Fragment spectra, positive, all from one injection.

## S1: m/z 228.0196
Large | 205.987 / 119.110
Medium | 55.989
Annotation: Reads as inorganic or metal-containing ion. A better scan would help confirm this. The spectrum may be mixed. RT = 4.7 min

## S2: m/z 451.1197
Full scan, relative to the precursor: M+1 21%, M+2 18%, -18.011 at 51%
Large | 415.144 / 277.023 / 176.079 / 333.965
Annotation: Best ion formula, uncertain: C20H30KO5P2+. A better scan would help confirm this. Much of the strong signal is not assigned to this ion. RT = 4.7 min

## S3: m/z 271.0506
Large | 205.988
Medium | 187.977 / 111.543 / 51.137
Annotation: Reads as inorganic or metal-containing ion. A better scan would help confirm this. RT = 4.7 min

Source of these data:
Species: Homo sapiens
MS platform: Thermo Scientific Q Exactive Orbitrap
Sample metadata: treatment: intracerebroventricular transplantation of allogeneic neural stem cells; method: lipidomics positive mode; material: cerebrospinal fluid; time: run-in start (before transplantation); clinical group: secondary progressive multiple sclerosis; time group: START
Project: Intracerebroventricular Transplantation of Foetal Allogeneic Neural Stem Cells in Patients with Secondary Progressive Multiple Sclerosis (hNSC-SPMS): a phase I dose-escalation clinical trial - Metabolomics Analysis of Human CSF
